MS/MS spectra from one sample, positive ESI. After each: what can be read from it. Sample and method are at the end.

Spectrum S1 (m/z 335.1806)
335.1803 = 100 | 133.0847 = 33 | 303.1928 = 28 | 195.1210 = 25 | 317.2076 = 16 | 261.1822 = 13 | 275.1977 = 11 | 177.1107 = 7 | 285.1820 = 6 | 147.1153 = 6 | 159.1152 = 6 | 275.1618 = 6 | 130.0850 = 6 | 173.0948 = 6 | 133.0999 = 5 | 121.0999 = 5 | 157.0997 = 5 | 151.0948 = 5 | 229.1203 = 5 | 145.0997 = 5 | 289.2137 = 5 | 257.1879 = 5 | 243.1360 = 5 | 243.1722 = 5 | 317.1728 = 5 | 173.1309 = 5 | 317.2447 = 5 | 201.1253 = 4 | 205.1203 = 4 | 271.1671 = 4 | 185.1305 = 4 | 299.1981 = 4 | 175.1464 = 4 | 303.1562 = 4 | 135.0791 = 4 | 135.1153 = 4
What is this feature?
C17H28NaO5+; most likely C17H28O5 as [M+Na]+. No structure assigned. This ion alone may not settle the call. (p = 0.81). Elutes at 9.6 min.
Annotated peaks: m/z 335.1803 C17H28NaO5+ precursor; m/z 275.1618 C17H23O3+ (loss of H5NaO2); m/z 261.1822 C17H25O2+ (loss of H3NaO3); m/z 243.1722 C17H23O+ (loss of H5NaO4); m/z 243.1360 C16H19O2+ (loss of CH9NaO3); m/z 229.1203 C15H17O2+; m/z 205.1203 C13H17O2+; m/z 201.1253 C14H17O+; m/z 195.1210 C8H19O5+; m/z 185.1305 C14H17+; m/z 175.1464 C13H19+; m/z 173.1309 C13H17+; m/z 173.0948 C12H13O+; m/z 159.1152 C12H15+; m/z 157.0997 C12H13+; m/z 151.0948 C6H15O4+; m/z 147.1153 C11H15+; m/z 145.0997 C11H13+; m/z 135.1153 C10H15+; m/z 135.0791 C9H11O+; m/z 133.0999 C10H13+; m/z 121.0999 C9H13+

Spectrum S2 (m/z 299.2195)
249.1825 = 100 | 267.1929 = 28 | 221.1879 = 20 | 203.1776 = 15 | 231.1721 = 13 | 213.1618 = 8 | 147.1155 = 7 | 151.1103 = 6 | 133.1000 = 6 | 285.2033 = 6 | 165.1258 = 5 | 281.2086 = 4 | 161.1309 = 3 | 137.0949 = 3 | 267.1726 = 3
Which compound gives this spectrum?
A weak lead: FA 16:2;O2 methyl ester, C17H30O4, [M+H]+. (p = 0.54). Elutes at 9.5 min.
Annotated peaks: m/z 285.2033 C16H29O4+ (loss of CH2); m/z 281.2086 C17H29O3+ (loss of H2O); m/z 267.1929 C16H27O3+ (loss of CH4O); m/z 249.1825 C16H25O2+ (loss of CH6O2); m/z 231.1721 C16H23O+ (loss of CH8O3); m/z 221.1879 C15H25O+ (loss of C2H6O3); m/z 213.1618 C16H21+ (loss of CH10O4); m/z 203.1776 C15H23+ (loss of C2H8O4); m/z 165.1258 C11H17O+; m/z 151.1103 C10H15O+; m/z 147.1155 C11H15+; m/z 133.1000 C10H13+

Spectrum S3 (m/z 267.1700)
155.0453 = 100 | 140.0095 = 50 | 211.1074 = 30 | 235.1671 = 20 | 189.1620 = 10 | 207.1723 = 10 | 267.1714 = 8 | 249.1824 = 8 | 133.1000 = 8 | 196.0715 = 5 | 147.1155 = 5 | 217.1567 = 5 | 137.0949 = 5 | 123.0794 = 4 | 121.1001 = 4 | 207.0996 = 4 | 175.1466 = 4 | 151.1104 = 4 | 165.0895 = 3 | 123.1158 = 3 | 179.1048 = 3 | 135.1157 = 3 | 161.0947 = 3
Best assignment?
Tentative composition C12H28O4P+. This spectrum alone may not be enough to confirm it. (p = 0.75). Elutes at 9.4 min.
Annotated peaks: m/z 267.1714 C12H28O4P+ precursor; m/z 211.1074 C8H20O4P+ (loss of C4H8); m/z 155.0453 C4H12O4P+; m/z 151.1104 C10H15O+; m/z 147.1155 C11H15+; m/z 137.0949 C9H13O+; m/z 133.1000 C10H13+; m/z 123.0794 C8H11O+; m/z 121.1001 C9H13+
Chance of each structure for C12H27O4P [M+H]+: Tributyl phosphate, CCCCOP(=O)(OCCCC)OCCCC 33%; Triisobutyl phosphate, CC(C)COP(=O)(OCC(C)C)OCC(C)C 3%; not listed 64%

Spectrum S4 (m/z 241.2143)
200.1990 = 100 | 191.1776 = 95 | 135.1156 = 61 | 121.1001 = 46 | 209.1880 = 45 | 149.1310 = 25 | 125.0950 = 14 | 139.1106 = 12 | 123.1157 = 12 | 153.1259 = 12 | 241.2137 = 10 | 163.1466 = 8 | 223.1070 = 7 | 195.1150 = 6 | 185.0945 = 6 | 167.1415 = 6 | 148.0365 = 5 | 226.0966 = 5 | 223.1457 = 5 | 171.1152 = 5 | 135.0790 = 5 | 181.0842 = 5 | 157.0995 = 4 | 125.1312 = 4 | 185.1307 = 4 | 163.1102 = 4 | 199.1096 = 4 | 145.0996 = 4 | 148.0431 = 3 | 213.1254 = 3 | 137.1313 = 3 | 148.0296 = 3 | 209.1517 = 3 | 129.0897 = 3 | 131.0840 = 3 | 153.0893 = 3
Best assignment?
Composition C15H29O2+; not identified further. Likely class: Fatty Acyls. (p = 1.00). Elutes at 9.6 min.
Annotated peaks: m/z 241.2137 C15H29O2+ precursor; m/z 209.1880 C14H25O+ (loss of CH4O); m/z 191.1776 C14H23+ (loss of CH6O2); m/z 167.1415 C11H19O+ (loss of C4H10O); m/z 163.1466 C12H19+ (loss of C3H10O2); m/z 153.1259 C10H17O+ (loss of C5H12O); m/z 139.1106 C9H15O+; m/z 125.1312 C9H17+; m/z 125.0950 C8H13O+; m/z 123.1157 C9H15+; m/z 121.1001 C9H13+

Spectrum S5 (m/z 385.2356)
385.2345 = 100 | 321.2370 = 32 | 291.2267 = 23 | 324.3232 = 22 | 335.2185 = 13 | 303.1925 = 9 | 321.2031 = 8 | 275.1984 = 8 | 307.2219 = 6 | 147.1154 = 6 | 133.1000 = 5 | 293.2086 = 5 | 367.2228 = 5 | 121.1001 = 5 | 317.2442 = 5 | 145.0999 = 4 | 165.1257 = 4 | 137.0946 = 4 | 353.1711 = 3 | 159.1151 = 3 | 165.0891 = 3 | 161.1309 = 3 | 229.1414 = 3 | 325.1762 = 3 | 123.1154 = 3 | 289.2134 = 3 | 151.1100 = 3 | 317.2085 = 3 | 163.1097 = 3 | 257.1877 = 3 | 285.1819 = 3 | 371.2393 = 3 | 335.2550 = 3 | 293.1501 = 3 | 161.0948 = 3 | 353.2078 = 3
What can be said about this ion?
Tentative composition C19H38NaO4S+. This scan alone may not settle the call. (p = 0.71). Elutes at 9.5 min.
Annotated peaks: m/z 385.2345 C19H38NaO4S+ precursor; m/z 321.2370 C18H34NaO3+ (loss of CH4OS); m/z 307.2219 C17H32NaO3+ (loss of C2H6OS); m/z 291.2267 C17H32NaO2+ (loss of C2H6O2S); m/z 229.1414 C12H21O4+; m/z 165.1257 C11H17O+; m/z 165.0891 C10H13O2+; m/z 163.1097 C11H15O+; m/z 161.1309 C12H17+; m/z 161.0948 C11H13O+; m/z 159.1151 C12H15+; m/z 151.1100 C10H15O+; m/z 147.1154 C11H15+; m/z 145.0999 C11H13+; m/z 137.0946 C9H13O+; m/z 133.1000 C10H13+; m/z 123.1154 C9H15+; m/z 121.1001 C9H13+

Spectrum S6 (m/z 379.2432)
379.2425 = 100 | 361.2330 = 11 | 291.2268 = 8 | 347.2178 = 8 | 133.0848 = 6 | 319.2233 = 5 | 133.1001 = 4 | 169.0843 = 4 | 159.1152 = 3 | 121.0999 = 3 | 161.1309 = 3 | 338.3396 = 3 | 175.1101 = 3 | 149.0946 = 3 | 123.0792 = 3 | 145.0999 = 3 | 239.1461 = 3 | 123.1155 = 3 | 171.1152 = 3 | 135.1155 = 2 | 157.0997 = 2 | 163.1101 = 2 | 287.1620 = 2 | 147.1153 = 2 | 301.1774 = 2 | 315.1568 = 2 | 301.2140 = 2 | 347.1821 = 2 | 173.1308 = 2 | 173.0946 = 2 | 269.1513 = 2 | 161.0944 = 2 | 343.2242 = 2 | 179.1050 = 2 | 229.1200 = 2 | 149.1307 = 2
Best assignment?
Tentative composition C20H36NaO5+. This scan alone may not settle the call. (p = 0.82). Elutes at 9.6 min.
Annotated peaks: m/z 379.2425 C20H36NaO5+ precursor; m/z 319.2233 C20H31O3+ (loss of H5NaO2); m/z 301.2140 C20H29O2+ (loss of H7NaO3); m/z 291.2268 C17H32NaO2+ (loss of C3H4O3); m/z 179.1050 C11H15O2+; m/z 175.1101 C12H15O+; m/z 173.1308 C13H17+; m/z 173.0946 C12H13O+; m/z 171.1152 C13H15+; m/z 169.0843 C9H13O3+; m/z 163.1101 C11H15O+; m/z 161.1309 C12H17+; m/z 161.0944 C11H13O+; m/z 159.1152 C12H15+; m/z 157.0997 C12H13+; m/z 149.1307 C11H17+; m/z 149.0946 C10H13O+; m/z 147.1153 C11H15+; m/z 145.0999 C11H13+; m/z 135.1155 C10H15+; m/z 133.1001 C10H13+; m/z 123.1155 C9H15+; m/z 123.0792 C8H11O+; m/z 121.0999 C9H13+

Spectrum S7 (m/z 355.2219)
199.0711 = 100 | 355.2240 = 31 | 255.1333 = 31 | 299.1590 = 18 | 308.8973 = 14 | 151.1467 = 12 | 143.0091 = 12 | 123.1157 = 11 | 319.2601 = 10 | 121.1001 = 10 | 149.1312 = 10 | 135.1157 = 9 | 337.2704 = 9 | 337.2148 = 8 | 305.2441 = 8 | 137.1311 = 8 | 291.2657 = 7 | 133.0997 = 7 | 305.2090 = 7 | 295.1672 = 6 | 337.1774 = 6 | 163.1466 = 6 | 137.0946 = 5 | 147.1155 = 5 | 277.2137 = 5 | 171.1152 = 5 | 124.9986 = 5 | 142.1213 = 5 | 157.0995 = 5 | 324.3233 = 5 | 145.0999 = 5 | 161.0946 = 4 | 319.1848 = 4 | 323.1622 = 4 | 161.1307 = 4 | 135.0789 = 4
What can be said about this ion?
Tentative composition C23H31O3+. Much of the strong signal is not assigned to this ion. Elutes at 9.6 min.

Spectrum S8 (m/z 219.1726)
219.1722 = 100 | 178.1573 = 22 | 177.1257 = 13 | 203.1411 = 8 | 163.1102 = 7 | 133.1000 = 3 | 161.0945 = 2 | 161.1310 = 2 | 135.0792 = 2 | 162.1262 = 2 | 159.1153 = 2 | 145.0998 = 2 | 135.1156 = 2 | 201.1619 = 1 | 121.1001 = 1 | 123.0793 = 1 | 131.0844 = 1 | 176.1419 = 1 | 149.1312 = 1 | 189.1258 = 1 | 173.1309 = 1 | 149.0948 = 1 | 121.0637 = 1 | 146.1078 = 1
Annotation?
C15H23O+; most likely C15H22O as [M+H]+. No structure assigned. (p = 0.96). Elutes at 9.8 min.
Annotated peaks: m/z 219.1722 C15H23O+ precursor; m/z 203.1411 C14H19O+ (loss of CH4); m/z 201.1619 C15H21+ (loss of H2O); m/z 189.1258 C13H17O+ (loss of C2H6); m/z 177.1257 C12H17O+ (loss of C3H6); m/z 163.1102 C11H15O+ (loss of C4H8); m/z 161.1310 C12H17+ (loss of C3H6O); m/z 161.0945 C11H13O+ (loss of C4H10); m/z 159.1153 C12H15+ (loss of C3H8O); m/z 149.1312 C11H17+ (loss of C4H6O); m/z 145.0998 C11H13+ (loss of C4H10O); m/z 135.1156 C10H15+ (loss of C5H8O); m/z 135.0792 C9H11O+ (loss of C6H12); m/z 133.1000 C10H13+ (loss of C5H10O); m/z 131.0844 C10H11+ (loss of C5H12O); m/z 123.0793 C8H11O+ (loss of C7H12); m/z 121.1001 C9H13+ (loss of C6H10O)

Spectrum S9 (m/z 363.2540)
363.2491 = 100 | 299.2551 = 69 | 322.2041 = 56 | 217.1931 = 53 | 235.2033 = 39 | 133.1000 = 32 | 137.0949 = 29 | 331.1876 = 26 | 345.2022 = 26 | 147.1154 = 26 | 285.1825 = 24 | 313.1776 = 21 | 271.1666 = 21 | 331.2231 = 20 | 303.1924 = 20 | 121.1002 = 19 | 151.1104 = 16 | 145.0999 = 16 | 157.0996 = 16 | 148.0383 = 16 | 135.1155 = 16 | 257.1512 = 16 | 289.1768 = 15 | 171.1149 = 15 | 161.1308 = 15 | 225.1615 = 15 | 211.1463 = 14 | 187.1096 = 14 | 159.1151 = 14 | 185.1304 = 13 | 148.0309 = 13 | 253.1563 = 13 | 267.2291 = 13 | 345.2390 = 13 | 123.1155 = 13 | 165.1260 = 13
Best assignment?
Tentative composition C19H39O4S+. This ion alone may not settle the call. Elutes at 9.4 min.

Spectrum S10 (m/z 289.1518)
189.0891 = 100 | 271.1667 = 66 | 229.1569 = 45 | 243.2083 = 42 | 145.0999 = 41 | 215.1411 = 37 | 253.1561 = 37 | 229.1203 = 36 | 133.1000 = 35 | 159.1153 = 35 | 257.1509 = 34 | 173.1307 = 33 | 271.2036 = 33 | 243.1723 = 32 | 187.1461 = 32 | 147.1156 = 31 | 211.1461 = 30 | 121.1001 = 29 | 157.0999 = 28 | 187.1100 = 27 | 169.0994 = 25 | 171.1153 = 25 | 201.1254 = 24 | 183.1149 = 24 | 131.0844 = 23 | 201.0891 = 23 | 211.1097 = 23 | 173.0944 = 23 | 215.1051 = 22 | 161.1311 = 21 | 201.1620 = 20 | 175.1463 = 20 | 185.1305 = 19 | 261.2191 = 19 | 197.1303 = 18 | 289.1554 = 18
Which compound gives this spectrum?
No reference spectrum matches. Formula: undetermined. By mass alone: 173.1307 C13H17+, 171.1153 C13H15+, 169.0994 C13H13+, 161.1311 C12H17+, 159.1153 C12H15+, 157.0999 C12H13+, 147.1156 C11H15+, 145.0999 C11H13+, 133.1000 C10H13+, 131.0844 C10H11+, 121.1001 C9H13+. Elutes at 9.4 min.

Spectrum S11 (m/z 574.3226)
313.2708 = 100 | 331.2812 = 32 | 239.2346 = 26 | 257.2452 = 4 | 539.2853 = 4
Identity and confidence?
A weak lead: SQMG 16:0, C25H48O11S, [M+NH4]+. (p = 0.52). Elutes at 9.4 min.
Annotated peaks: m/z 331.2812 C19H39O4+; m/z 313.2708 C19H37O3+; m/z 257.2452 C16H33O2+; m/z 239.2346 C16H31O+

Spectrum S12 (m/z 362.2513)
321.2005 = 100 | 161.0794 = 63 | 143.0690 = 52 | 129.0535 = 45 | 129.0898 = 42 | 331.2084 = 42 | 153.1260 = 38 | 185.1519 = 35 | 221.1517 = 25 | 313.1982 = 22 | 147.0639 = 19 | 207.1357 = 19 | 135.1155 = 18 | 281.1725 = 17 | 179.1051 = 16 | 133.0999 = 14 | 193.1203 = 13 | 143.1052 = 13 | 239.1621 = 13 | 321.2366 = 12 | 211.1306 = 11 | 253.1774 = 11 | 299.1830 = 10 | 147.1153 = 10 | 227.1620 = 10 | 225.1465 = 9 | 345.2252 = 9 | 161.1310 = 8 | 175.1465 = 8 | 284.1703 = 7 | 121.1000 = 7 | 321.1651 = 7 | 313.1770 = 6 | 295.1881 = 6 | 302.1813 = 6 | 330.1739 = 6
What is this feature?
C18H36NO6+; most likely C18H32O6 as [M+NH4]+. No structure assigned. This scan alone may not settle the call. (p = 0.75). Elutes at 9.6 min.
Annotated peaks: m/z 331.2084 C17H31O6+ (loss of CH5N); m/z 313.1982 C17H29O5+ (loss of CH7NO); m/z 299.1830 C16H27O5+ (loss of C2H9NO); m/z 295.1881 C17H27O4+ (loss of CH9NO2); m/z 281.1725 C16H25O4+ (loss of C2H11NO2); m/z 253.1774 C15H25O3+; m/z 227.1620 C13H23O3+; m/z 193.1203 C12H17O2+; m/z 185.1519 C11H21O2+; m/z 179.1051 C11H15O2+; m/z 175.1465 C13H19+; m/z 161.1310 C12H17+; m/z 161.0794 C7H13O4+; m/z 153.1260 C10H17O+; m/z 147.1153 C11H15+; m/z 147.0639 C6H11O4+; m/z 143.1052 C8H15O2+; m/z 143.0690 C7H11O3+; m/z 135.1155 C10H15+; m/z 133.0999 C10H13+; m/z 129.0898 C7H13O2+; m/z 129.0535 C6H9O3+; m/z 121.1000 C9H13+

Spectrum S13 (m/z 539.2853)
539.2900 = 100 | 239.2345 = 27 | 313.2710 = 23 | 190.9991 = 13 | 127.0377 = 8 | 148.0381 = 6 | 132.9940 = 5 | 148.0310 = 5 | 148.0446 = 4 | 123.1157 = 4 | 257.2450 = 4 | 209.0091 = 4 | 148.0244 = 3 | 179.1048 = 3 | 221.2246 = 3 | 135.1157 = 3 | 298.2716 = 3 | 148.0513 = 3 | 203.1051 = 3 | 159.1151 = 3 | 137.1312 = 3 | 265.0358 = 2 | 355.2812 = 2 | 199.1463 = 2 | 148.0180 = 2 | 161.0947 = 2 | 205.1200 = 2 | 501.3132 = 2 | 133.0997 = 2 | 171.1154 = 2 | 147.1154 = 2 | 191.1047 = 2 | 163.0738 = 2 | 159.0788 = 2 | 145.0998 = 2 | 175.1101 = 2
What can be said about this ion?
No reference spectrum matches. Formula: undetermined. By mass alone: 171.1154 C13H15+, 159.1151 C12H15+, 159.0788 C11H11O+, 147.1154 C11H15+, 145.0998 C11H13+, 137.1312 C10H17+, 135.1157 C10H15+, 133.0997 C10H13+, 127.0377 C6H7O3+, 123.1157 C9H15+. Elutes at 9.5 min.

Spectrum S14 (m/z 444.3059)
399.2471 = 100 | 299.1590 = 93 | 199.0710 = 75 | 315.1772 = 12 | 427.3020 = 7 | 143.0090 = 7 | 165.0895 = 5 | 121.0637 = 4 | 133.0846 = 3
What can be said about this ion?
C20H47NO7P+; most likely C20H43O7P as [M+NH4]+. No structure assigned. This scan alone may not settle the call. (p = 0.78). Elutes at 9.7 min.
Annotated peaks: m/z 399.2471 C18H40O7P+ (loss of C2H7N); m/z 299.1590 C12H28O6P+; m/z 199.0710 C6H16O5P+; m/z 165.0895 C10H13O2+; m/z 143.0090 C2H8O5P+

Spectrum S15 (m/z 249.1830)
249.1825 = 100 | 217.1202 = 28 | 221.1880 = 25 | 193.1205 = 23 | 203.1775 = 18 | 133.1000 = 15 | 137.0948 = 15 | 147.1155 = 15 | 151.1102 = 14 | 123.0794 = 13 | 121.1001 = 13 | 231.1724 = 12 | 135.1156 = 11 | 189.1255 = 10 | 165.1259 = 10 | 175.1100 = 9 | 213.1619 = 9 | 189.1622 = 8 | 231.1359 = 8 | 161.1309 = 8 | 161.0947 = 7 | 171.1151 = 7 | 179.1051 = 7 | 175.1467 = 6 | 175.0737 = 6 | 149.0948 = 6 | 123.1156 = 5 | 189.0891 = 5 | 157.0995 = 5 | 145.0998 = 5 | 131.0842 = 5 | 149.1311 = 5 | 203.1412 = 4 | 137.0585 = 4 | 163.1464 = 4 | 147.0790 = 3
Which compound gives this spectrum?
Composition C16H25O2+; not identified further. (p = 1.00). Elutes at 9.5 min.
Annotated peaks: m/z 249.1825 C16H25O2+ precursor; m/z 231.1724 C16H23O+ (loss of H2O); m/z 221.1880 C15H25O+ (loss of CO); m/z 213.1619 C16H21+ (loss of 2 H2O); m/z 203.1775 C15H23+ (loss of CH2O2); m/z 203.1412 C14H19O+ (loss of C2H6O); m/z 193.1205 C12H17O2+ (loss of C4H8); m/z 189.1622 C14H21+ (loss of C2H4O2); m/z 189.1255 C13H17O+ (loss of C3H8O); m/z 179.1051 C11H15O2+ (loss of C5H10); m/z 175.1467 C13H19+ (loss of C3H6O2); m/z 175.1100 C12H15O+ (loss of C4H10O); m/z 171.1151 C13H15+ (loss of C3H10O2); m/z 165.1259 C11H17O+ (loss of C5H8O); m/z 163.1464 C12H19+ (loss of C4H6O2); m/z 161.1309 C12H17+ (loss of C4H8O2); m/z 161.0947 C11H13O+ (loss of C5H12O); m/z 151.1102 C10H15O+ (loss of C6H10O); m/z 149.1311 C11H17+; m/z 149.0948 C10H13O+; m/z 147.1155 C11H15+; m/z 147.0790 C10H11O+; m/z 145.0998 C11H13+; m/z 137.0948 C9H13O+; m/z 137.0585 C8H9O2+; m/z 135.1156 C10H15+; m/z 133.1000 C10H13+; m/z 131.0842 C10H11+; m/z 123.1156 C9H15+; m/z 123.0794 C8H11O+; m/z 121.1001 C9H13+

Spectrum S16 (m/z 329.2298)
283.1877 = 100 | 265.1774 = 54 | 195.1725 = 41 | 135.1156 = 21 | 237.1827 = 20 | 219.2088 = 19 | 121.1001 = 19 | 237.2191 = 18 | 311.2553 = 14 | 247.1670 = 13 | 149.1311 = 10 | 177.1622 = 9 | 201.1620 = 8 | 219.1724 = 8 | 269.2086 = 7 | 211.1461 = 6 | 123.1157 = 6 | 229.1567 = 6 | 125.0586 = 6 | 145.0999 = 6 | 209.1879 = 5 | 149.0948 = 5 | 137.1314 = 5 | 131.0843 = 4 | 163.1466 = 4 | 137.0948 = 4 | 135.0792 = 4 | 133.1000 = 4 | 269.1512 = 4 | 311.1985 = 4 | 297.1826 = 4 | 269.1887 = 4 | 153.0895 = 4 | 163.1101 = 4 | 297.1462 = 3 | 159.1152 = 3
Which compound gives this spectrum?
C18H33O5+; most likely C18H32O5 as [M+H]+. No structure assigned. (p = 0.85). Elutes at 9.6 min.
Annotated peaks: m/z 283.1877 C16H27O4+ (loss of C2H6O); m/z 269.2086 C16H29O3+ (loss of C2H4O2); m/z 265.1774 C16H25O3+ (loss of C2H8O2); m/z 247.1670 C16H23O2+ (loss of C2H10O3); m/z 237.2191 C16H29O+ (loss of C2H4O4); m/z 237.1827 C15H25O2+ (loss of C3H8O3); m/z 229.1567 C16H21O+; m/z 219.2088 C16H27+; m/z 219.1724 C15H23O+; m/z 211.1461 C16H19+; m/z 209.1879 C14H25O+; m/z 201.1620 C15H21+; m/z 195.1725 C13H23O+; m/z 177.1622 C13H21+; m/z 163.1466 C12H19+; m/z 149.1311 C11H17+; m/z 149.0948 C10H13O+; m/z 145.0999 C11H13+; m/z 137.1314 C10H17+; m/z 137.0948 C9H13O+; m/z 135.1156 C10H15+; m/z 135.0792 C9H11O+; m/z 133.1000 C10H13+; m/z 131.0843 C10H11+; m/z 125.0586 C7H9O2+; m/z 123.1157 C9H15+; m/z 121.1001 C9H13+

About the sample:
Listed for the study as a whole: Synechococcus, environmental samples
Mass spectrometer: Orbitrap Fusion
Preparation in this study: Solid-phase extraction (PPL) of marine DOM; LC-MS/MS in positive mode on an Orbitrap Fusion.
Sample: material: algal extract diluted in marine DOM; method: positive mode MS2, Orbitrap Fusion
Data set: DOM Interlab-LCMS 2021 - lab20
Repository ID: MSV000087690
